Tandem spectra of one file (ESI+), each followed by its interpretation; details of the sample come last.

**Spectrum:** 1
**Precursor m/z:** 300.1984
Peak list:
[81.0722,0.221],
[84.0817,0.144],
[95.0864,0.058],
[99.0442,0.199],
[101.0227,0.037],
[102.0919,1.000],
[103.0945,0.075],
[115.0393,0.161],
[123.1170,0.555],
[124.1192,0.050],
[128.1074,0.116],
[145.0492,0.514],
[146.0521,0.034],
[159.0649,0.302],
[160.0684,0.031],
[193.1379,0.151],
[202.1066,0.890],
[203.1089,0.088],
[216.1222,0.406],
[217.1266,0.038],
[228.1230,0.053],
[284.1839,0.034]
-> Reads as magnesium adduct ion (MgC12H31NO4Na+). Estimated probability 0.56. Observed at 177 s.

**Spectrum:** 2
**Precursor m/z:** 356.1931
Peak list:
[164.1062,0.076] "C10H14NO+",
[202.1079,0.022],
[244.1176,0.048] "C12H17N2NaO2+•",
[271.1042,0.046] "C13H16N2NaO3+",
[271.1411,0.313] "C14H20N2NaO2+",
[272.1433,0.049],
[313.2016,0.022],
[356.1944,1.000] "C18H27N3NaO3+ precursor"
-> C18H27N3NaO3+; most likely C18H27N3O3 as [M+Na]+. No structure assigned. This ion alone may not settle the call. Estimated probability 0.85. Observed at 179 s.

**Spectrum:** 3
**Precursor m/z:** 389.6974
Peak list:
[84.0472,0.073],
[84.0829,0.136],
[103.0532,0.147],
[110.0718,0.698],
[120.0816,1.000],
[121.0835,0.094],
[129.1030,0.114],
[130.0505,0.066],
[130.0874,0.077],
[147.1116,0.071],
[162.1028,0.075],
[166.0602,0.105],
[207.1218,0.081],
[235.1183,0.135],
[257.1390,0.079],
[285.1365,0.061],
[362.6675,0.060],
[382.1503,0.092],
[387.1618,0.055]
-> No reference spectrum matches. Formula: undetermined. Low-mass fragments fit 130.0874 C6H12NO2+, 130.0505 C5H8NO3+, 129.1030 C6H13N2O+, 120.0816 C8H10N+. Possible markers: 120.0816 (phenylalanine immonium). Observed at 183 s.

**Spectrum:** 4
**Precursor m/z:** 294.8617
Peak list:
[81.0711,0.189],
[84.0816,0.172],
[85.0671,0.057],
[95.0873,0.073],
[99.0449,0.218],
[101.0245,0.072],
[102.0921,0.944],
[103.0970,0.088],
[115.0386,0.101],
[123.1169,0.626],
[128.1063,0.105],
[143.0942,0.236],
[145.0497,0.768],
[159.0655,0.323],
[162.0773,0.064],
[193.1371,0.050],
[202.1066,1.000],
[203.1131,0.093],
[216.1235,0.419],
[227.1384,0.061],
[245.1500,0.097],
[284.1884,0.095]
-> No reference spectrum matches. Formula: undetermined. Low-mass fragments fit 84.0816 C5H10N+. Possible markers: 84.0816 (lysine or pipecolate immonium). Observed at 184 s.

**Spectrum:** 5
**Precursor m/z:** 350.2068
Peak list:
[81.0722,0.123],
[84.0824,0.136],
[95.0882,0.063],
[99.0454,0.164],
[102.0921,0.140] "C5H12NO+",
[115.0399,0.122] "C5H7O3+",
[123.1174,0.336] "C9H15+",
[124.1217,0.065],
[140.1428,0.038],
[143.0933,0.343],
[145.0485,0.474],
[156.1000,0.060],
[159.0645,0.326] "C7H11O4+",
[160.0670,0.056],
[202.1064,1.000],
[203.1098,0.099],
[216.1228,0.459] "C10H18NO4+",
[217.1251,0.059],
[228.1221,0.079] "C11H18NO4+",
[242.1377,0.044] "C12H20NO4+",
[245.1537,0.068] "C16H21O2+",
[324.2163,0.055]
-> C18H28N3O4+; most likely C18H27N3O4 as [M+H]+. No structure assigned. A better scan would help confirm this. Estimated probability 0.73. Observed at 189 s.
Candidates for C18H27N3O4 [M+H]+, with the chance of each: Leu-Ala-Phe, CC(C)CC(N)C(=O)NC(C)C(=O)NC(Cc1ccccc1)C(=O)O 0.06 | Phe-Ala-Ile, CCC(C)C(NC(=O)C(C)NC(=O)C(N)Cc1ccccc1)C(=O)O 0.06 | Phe-Ile-Ala, CCC(C)C(NC(=O)C(N)Cc1ccccc1)C(=O)NC(C)C(=O)O 0.04 | Ala-Phe-Leu, CC(C)CC(NC(=O)C(Cc1ccccc1)NC(=O)C(C)N)C(=O)O 0.04 | Phe-Leu-Ala, CC(C)CC(NC(=O)C(N)Cc1ccccc1)C(=O)NC(C)C(=O)O 0.04 | not listed 0.76

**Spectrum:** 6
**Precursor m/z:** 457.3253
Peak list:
[102.0925,1.000] "C5H12NO+",
[123.1185,0.169],
[202.1108,0.149] "C12H14N2O+•",
[457.3261,0.496] "C24H45N2O6+ precursor"
-> Tentative composition C24H45N2O6+. A better scan would help confirm this. Estimated probability 0.77. Observed at 190 s.
Candidates for C24H44N2O6 [M+H]+, with the chance of each: bis[1-(2-hydroxyethyl)-2,2,6,6-tetramethylpiperidin-4-yl], CC1(C)CC(OC(=O)C(=O)OC2CC(C)(C)N(CCO)C(C)(C)C2)CC(C)(C)N1CCO 0.25 | CCON1C(C)(C)CC(OC(=O)CCC(=O)OC2CC(C)(C)N(O)C(C)(C)C2)CC1(C)C 0.06 | CC1(C)CC(C(=O)OOC(=O)C2CC(C)(C)N(CCO)C(C)(C)C2)CC(C)(C)N1CCO 0.04 | not listed 0.65

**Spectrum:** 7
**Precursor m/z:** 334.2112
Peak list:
[86.0611,0.036],
[96.0823,0.037],
[98.0619,0.126],
[124.0760,0.595] "C7H10NO+",
[125.0786,0.033],
[136.1131,0.034],
[145.0497,0.032],
[164.1065,1.000] "C10H14NO+",
[165.1092,0.094],
[209.1281,0.050] "C11H17N2O2+",
[249.1606,0.038]
-> C18H28N3O3+; most likely C18H27N3O3 as [M+H]+. No structure assigned. Estimated probability 0.90. Observed at 194 s.
Candidates for C18H27N3O3 [M+H]+, with the chance of each: O=C1CCCN1C=CCC(CCN1CCCC1=O)N1CCCC1=O (in silico) 0.07 | O=C1CCCN1C1CC(N2CCCC2=O)CC(N2CCCC2=O)C1 (in silico) 0.03 | not listed 0.90

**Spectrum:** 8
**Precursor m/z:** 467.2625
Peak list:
[98.0573,0.023] "C3H9NNaO+",
[124.0759,0.021] "C7H10NO+",
[190.1201,0.032] "C10H17NNaO+",
[297.1544,0.028],
[299.1440,0.020] "C22H19O+",
[382.2087,0.475] "C20H29N3NaO3+",
[383.2123,0.137],
[467.2627,1.000] "C24H36N4NaO4+ precursor"
-> Tentative composition C24H36N4NaO4+. Estimated probability 0.56. Observed at 195 s.
Candidates for C24H36N4O4 [M+Na]+, with the chance of each: CCCNC(=O)N(C)CC1Oc2ncc(C3=CCCC3)cc2C(=O)N(C(C)CO)CC1C 0.07 | CC(C)NC(=O)N1CCC(CC(=O)O)C(CCN2CC3CC(C2)c2cccc(=O)n2C3)C1 0.04 | not listed 0.89

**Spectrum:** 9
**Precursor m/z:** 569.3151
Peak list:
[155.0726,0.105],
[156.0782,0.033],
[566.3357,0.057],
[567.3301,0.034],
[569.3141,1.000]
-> Composition C24H50NaO13+; not identified further. This ion alone may not settle the call. Observed at 197 s.

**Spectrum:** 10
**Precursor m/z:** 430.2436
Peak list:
[81.0724,0.047],
[84.0822,0.030],
[99.0449,0.056] "C5H7O2+",
[102.0927,0.079],
[115.0395,0.129] "C5H7O3+ from *C(=O)CCC(=O)OC",
[123.1169,0.211] "C9H15+",
[159.0651,0.408] "C7H11O4+ from *CCOC(=O)CCC(=O)OC",
[160.0677,0.036],
[176.0921,0.038],
[202.1060,0.053],
[216.1226,1.000] "C10H18NO4+",
[217.1252,0.173],
[242.1386,0.059] "C12H20NO4+",
[430.2443,0.124] "C21H36NO8+ precursor"
-> Likely COC(=O)CCC(=O)OCCN1C(C)(C)CC(OC(=O)CCC(=O)OC)CC1(C)C (C21H35NO8, [M+H]+). Class: Carboxylic acids and derivatives. Estimated probability 0.78. Observed at 203 s.
Candidates for C21H35NO8 [M+H]+, with the chance of each: COC(=O)CCC(=O)OCCN1C(C)(C)CC(OC(=O)CCC(=O)OC)CC1(C)C 0.78 | not listed 0.22

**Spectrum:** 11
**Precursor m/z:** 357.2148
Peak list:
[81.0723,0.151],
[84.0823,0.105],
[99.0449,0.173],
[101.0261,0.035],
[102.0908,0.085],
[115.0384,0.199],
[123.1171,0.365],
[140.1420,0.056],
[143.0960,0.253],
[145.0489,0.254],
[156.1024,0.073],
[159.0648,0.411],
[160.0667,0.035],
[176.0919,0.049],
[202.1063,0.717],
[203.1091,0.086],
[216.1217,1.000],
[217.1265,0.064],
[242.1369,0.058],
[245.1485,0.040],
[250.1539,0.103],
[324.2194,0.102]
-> Reads as magnesium adduct ion (MgC17H34N2O2Cl+). Estimated probability 0.51. Observed at 205 s.

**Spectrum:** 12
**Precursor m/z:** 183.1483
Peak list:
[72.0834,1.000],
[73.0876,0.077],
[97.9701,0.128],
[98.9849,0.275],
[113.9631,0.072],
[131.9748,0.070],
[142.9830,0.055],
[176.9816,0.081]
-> Tentative composition C10H19N2O+. A better scan would help confirm this. Much of the strong signal is not assigned to this ion. Observed at 216 s.

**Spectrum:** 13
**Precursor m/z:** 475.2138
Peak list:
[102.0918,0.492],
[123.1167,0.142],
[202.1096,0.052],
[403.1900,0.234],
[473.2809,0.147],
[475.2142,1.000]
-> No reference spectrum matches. Formula: undetermined. Low-mass fragments fit 123.1167 C9H15+, 102.0918 C5H12NO+. Observed at 225 s.

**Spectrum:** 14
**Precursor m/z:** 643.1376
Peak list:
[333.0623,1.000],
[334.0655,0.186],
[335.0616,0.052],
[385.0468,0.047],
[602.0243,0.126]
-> Tentative composition C24H28N8NaO8S2+. Estimated probability 0.79. Observed at 231 s.

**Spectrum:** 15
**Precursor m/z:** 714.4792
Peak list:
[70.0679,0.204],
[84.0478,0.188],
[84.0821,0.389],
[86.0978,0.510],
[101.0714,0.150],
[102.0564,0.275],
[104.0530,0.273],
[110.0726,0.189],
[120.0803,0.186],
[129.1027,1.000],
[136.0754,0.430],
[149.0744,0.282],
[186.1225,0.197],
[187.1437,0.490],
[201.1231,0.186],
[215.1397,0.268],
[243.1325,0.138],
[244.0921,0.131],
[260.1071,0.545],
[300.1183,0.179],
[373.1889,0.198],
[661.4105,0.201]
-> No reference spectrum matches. Formula: undetermined. Low-mass fragments fit 129.1027 C6H13N2O+, 120.0803 C8H10N+, 101.0714 C4H9N2O+. Possible markers: 120.0803 (phenylalanine immonium). Observed at 234 s.

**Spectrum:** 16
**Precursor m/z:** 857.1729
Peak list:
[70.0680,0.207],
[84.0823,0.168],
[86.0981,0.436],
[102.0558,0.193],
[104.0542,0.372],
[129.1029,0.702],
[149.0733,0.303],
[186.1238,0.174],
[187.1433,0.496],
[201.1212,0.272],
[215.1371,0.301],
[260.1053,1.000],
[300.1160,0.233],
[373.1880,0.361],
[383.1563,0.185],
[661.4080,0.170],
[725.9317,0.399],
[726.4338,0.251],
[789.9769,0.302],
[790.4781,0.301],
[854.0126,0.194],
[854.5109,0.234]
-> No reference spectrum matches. Formula: undetermined. Low-mass fragments fit 129.1029 C6H13N2O+, 102.0558 C4H8NO2+. Observed at 235 s.

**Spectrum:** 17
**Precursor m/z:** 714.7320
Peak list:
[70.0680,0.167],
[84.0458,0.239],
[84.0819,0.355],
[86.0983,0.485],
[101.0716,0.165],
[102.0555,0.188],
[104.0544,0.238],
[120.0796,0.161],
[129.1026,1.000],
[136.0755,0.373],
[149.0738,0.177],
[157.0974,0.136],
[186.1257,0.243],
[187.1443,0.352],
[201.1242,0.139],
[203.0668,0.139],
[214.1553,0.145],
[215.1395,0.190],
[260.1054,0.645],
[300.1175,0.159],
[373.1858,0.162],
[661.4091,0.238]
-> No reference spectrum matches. Formula: undetermined. Low-mass fragments fit 102.0555 C4H8NO2+, 101.0716 C4H9N2O+. Observed at 235 s.

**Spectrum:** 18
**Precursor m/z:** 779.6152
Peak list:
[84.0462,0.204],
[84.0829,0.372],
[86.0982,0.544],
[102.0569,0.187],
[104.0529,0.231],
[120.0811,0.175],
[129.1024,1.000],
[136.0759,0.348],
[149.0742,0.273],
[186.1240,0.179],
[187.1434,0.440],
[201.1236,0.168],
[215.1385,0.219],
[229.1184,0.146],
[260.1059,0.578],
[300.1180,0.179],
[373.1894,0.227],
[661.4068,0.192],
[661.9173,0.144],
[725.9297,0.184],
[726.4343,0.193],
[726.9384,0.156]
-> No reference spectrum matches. Formula: undetermined. Low-mass fragments fit 120.0811 C8H10N+. Possible markers: 120.0811 (phenylalanine immonium). Observed at 235 s.

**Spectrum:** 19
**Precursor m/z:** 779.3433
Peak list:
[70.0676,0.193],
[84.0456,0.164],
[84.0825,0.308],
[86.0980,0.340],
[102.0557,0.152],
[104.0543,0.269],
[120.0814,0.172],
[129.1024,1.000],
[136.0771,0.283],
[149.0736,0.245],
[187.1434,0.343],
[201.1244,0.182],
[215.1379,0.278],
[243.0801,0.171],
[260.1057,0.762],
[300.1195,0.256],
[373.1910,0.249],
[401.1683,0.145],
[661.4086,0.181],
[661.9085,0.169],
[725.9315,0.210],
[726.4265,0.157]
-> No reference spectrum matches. Formula: undetermined. Low-mass fragments fit 120.0814 C8H10N+, 102.0557 C4H8NO2+. Possible markers: 120.0814 (phenylalanine immonium). Observed at 235 s.

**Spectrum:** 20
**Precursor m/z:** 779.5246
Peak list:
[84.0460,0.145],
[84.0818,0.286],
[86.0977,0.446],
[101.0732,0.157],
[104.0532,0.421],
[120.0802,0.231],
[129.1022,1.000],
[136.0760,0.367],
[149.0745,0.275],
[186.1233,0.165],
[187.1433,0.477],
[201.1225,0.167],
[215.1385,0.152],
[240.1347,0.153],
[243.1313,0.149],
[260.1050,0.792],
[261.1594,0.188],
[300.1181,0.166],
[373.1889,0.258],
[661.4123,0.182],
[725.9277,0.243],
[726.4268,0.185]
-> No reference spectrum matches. Formula: undetermined. Low-mass fragments fit 120.0802 C8H10N+, 84.0818 C5H10N+. Possible markers: 120.0802 (phenylalanine immonium), 84.0818 (lysine or pipecolate immonium). Observed at 237 s.

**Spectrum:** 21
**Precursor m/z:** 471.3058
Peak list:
[81.0724,0.045],
[84.0820,0.039],
[102.0920,1.000] "C5H12NO+",
[103.0970,0.052],
[123.1168,0.322] "C9H15+",
[128.1076,0.074] "C7H14NO+",
[184.1685,0.058],
[302.1917,0.038],
[424.3062,0.062],
[471.3064,0.477] "C24H43N2O7+ precursor"
-> C24H43N2O7+; most likely C24H42N2O7 as [M+H]+. No structure assigned. Estimated probability 0.80. Observed at 279 s.

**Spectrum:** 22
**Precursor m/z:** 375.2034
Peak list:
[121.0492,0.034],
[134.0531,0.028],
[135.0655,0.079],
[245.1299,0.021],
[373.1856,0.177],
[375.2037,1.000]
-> Composition C22H28N2NaO2+; not identified further. This ion alone may not settle the call. Observed at 280 s.

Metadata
Sample origin: Mus musculus
Instrument: impact
Study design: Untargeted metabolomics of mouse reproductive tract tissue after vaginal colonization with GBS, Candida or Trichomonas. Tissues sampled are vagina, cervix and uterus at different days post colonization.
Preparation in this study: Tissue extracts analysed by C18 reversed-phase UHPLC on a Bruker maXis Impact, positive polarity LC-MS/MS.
Sample metadata: material: vagina; method: C18 RP-UHPLC positive maXis Impact; treatment: GBS colonization
Tags: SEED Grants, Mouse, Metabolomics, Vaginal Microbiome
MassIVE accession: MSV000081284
